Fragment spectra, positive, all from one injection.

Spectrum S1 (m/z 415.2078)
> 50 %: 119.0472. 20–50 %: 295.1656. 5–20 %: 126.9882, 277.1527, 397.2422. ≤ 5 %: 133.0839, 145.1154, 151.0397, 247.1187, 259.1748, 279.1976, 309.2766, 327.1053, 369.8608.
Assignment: Tentative composition C24H31O6+. Much of the strong signal is not assigned to this ion. Eluted at 77.9 min.

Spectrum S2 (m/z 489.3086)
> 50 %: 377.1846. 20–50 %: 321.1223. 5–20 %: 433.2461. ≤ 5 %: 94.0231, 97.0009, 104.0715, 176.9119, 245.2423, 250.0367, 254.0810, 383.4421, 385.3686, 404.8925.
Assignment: Precursor loses C4H8 to 433.2461. Ion C29H46O4P+, likely [M+H]+ of C29H45O4P; structure open. Eluted at 28.0 min.
Candidates for C29H45O4P [M+H]+, with the chance of each: 0.20 bis(2,4-ditert-butylphenyl) methyl phosphate, COP(=O)(Oc1ccc(C(C)(C)C)cc1C(C)(C)C)Oc1ccc(C(C)(C)C)cc1C(C)(C)C; 0.80 not listed

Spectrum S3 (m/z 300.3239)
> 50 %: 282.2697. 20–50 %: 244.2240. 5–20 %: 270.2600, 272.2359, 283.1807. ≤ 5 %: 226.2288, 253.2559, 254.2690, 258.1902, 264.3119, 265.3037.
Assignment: Tentative composition C19H42NO+. This spectrum alone may not be enough to confirm it. Much of the strong signal is not assigned to this ion. Eluted at 22.6 min.

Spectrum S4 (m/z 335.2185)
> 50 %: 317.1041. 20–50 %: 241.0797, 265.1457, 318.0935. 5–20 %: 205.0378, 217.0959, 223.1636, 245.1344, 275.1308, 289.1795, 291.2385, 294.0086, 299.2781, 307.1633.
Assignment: Ion formula C20H31O4+; adduct and structure open. A better scan would help confirm this. Much of the strong signal is not assigned to this ion. Eluted at 7.4 min.

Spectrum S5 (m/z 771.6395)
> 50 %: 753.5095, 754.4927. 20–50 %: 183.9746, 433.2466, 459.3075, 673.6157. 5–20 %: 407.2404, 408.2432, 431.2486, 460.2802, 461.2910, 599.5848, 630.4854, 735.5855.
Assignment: Tentative composition C44H87N2O8+. Eluted at 24.0 min.

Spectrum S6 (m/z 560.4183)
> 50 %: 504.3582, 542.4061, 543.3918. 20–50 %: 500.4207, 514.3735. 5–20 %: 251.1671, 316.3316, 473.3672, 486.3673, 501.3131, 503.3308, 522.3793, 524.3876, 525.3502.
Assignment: Precursor loses NH3 to 543.3918, C4H8 to 504.3582. Formula: undetermined. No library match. Eluted at 27.7 min.

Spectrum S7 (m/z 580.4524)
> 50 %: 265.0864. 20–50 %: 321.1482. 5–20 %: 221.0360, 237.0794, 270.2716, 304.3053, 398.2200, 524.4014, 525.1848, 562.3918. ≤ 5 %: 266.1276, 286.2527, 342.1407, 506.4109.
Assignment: Tentative composition C34H62NO6+. Eluted at 23.7 min.

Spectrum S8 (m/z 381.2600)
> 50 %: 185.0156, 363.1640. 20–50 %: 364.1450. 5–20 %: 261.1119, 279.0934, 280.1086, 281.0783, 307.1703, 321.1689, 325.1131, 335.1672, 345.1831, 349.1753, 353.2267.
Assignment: Tentative composition C22H37O5+. Another ion of the same compound would help confirm this. Much of the strong signal is not assigned to this ion. Eluted at 12.1 min.

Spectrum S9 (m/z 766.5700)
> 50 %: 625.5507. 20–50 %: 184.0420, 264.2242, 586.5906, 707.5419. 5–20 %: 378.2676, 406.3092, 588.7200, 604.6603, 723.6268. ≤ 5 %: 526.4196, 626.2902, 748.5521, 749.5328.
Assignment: Precursor loses C2H8NO4P to 625.5507. Tentative composition C44H81NO7P+. Eluted at 55.3 min.

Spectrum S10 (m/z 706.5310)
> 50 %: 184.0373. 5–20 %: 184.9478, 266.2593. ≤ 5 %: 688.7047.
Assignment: A weak lead: PC 30:0, C38H76NO8P, [M+H]+. Eluted at 43.7 min.

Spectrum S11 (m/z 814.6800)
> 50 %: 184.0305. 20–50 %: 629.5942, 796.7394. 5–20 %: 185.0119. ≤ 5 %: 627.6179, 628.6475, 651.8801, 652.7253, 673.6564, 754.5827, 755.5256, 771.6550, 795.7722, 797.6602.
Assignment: A weak lead: SM 42:2;O2, C47H93N2O6P, [M+H]+. The selected precursor is its M+1 isotope peak. Eluted at 55.7 min.

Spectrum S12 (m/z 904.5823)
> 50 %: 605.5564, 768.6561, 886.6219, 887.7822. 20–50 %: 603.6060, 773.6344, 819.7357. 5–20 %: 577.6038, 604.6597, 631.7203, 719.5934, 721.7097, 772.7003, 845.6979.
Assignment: Tentative composition C47H87NO13P+. Much of the strong signal is not assigned to this ion. Eluted at 41.9 min.

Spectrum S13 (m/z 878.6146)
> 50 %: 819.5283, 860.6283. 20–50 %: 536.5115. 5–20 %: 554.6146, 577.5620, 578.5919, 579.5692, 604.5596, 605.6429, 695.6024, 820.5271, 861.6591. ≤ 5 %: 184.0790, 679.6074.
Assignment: Tentative composition C46H88NO14+. Another ion of the same compound would help confirm this. Eluted at 35.3 min.

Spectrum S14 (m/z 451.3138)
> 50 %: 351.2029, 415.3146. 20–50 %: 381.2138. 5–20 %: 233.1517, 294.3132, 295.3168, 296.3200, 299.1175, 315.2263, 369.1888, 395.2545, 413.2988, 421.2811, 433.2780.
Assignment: Ranked ion formulas (unconfirmed): C25H43N2O5+ 0.16. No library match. Eluted at 23.9 min.

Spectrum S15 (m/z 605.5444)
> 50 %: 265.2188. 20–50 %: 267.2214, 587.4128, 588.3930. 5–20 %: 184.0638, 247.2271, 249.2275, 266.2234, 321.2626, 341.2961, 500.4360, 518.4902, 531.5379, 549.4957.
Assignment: Ion formula C39H73O4+; adduct and structure open. A better scan would help confirm this. Eluted at 21.2 min.

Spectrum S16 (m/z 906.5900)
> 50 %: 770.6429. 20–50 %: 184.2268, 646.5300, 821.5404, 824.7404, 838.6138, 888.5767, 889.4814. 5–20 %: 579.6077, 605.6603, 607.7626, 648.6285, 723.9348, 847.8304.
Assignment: Tentative composition C47H87NO13P+. The selected precursor is its M+2 isotope peak. Eluted at 58.9 min.

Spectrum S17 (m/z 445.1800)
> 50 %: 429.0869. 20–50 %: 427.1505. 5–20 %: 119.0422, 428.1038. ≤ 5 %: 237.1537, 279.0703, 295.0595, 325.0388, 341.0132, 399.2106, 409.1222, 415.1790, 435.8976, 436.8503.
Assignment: Ion formula C24H29O8+; adduct and structure open. A better scan would help confirm this. Much of the strong signal is not assigned to this ion. Eluted at 8.1 min.

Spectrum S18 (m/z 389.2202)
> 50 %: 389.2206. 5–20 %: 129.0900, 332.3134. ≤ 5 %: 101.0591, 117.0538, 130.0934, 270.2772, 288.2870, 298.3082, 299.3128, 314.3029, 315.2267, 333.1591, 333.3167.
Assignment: Precursor loses C4H8 to 333.1591. Fragments with one fitting formula: 117.0538 C5H9O3+, 101.0591 C5H9O2+. Formula: undetermined. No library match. Eluted at 21.2 min.

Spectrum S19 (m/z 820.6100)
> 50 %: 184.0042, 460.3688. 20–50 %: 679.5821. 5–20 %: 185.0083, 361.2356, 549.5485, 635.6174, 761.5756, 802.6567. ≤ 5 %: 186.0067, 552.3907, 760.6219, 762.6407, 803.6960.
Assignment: Tentative composition C46H88NNaO7P+. Another ion of the same compound would help confirm this. Eluted at 55.0 min.

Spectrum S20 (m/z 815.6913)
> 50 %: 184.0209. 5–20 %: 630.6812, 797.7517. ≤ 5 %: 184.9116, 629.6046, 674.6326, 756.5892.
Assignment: Tentative composition C47H96N2O6P+. A better scan would help confirm this. Much of the strong signal is not assigned to this ion. Eluted at 57.9 min.

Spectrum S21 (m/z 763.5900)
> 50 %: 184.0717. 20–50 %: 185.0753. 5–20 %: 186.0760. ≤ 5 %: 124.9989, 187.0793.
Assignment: Tentative composition C41H84N2O8P+. Eluted at 55.7 min.

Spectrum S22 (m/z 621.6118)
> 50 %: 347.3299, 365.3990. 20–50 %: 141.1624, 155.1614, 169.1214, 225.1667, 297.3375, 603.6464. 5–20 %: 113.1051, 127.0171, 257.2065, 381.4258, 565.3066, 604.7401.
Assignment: Fragments with one fitting formula: 169.1214 C10H17O2+, 141.1624 C10H21+. Formula: undetermined. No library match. Eluted at 76.1 min.

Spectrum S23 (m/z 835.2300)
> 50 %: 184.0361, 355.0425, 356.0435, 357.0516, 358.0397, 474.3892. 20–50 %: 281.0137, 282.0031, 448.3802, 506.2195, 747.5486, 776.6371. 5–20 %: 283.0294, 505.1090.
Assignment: Tentative composition C40H44NaO18+. A better scan would help confirm this. Eluted at 58.2 min.

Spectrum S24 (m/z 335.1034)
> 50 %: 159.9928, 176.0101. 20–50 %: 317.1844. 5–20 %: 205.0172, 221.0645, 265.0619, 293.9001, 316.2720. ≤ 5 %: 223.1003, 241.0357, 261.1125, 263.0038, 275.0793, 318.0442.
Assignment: Ion C16H19N2O4S+, likely [M+H]+ of C16H18N2O4S; structure open. Eluted at 5.3 min.

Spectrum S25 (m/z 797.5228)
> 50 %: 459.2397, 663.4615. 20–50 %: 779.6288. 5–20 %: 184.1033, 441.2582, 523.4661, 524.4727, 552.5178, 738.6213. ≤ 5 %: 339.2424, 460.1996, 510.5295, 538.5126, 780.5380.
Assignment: Tentative composition C42H79NaO10P+. A better scan would help confirm this. Eluted at 79.2 min.

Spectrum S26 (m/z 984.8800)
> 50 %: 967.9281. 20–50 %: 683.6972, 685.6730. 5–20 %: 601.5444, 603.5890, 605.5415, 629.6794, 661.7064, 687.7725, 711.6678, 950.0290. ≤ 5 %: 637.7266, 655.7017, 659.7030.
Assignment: Tentative composition C63H116NO6+. The selected precursor is its M+2 isotope peak. Eluted at 71.7 min.

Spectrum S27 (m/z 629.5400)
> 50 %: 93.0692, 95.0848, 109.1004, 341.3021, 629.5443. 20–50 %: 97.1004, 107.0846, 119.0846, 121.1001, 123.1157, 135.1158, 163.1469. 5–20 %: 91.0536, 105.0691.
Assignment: Fragments with one fitting formula: 123.1157 C9H15+, 121.1001 C9H13+, 119.0846 C9H11+, 109.1004 C8H13+, 107.0846 C8H11+, 97.1004 C7H13+, 95.0848 C7H11+, 93.0692 C7H9+. Formula: undetermined. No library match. Eluted at 12.8 min.

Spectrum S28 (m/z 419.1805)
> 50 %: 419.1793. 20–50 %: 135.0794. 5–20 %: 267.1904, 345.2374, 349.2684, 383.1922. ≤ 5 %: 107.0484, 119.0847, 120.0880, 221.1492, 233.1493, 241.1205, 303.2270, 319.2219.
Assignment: Tentative composition C24H28NaO5+. Eluted at 14.2 min.
Candidates for C24H28O5 [M+Na]+, with the chance of each: 0.49 C#CCOCC(O)COc1ccc(C(C)(C)c2ccc(OCC3CO3)cc2)cc1; 0.51 not listed

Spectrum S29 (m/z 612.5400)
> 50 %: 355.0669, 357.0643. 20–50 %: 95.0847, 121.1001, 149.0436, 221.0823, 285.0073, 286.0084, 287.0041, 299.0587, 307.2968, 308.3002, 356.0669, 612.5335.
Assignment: Fragments with one fitting formula: 121.1001 C9H13+, 95.0847 C7H11+. Formula: undetermined. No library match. Eluted at 49.4 min.

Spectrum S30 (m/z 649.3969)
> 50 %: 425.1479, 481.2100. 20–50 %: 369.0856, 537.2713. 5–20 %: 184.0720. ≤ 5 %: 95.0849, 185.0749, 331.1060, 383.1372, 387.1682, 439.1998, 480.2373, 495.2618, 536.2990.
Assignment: Ranked ion formulas (unconfirmed): C40H58O5P+ 0.34. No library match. Eluted at 32.2 min.

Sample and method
Source: Homo sapiens
Mass spectrometer: LTQ Orbitrap Velos
Study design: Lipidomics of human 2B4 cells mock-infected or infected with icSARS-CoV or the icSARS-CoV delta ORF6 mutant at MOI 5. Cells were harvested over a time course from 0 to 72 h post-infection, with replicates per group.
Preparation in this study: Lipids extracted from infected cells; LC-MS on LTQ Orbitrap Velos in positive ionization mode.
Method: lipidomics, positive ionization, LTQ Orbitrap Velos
Material: cells
Dose: MOI 5
Strain: 2B4
Treatment: mock infection
Time: 0 h post-infection
Project: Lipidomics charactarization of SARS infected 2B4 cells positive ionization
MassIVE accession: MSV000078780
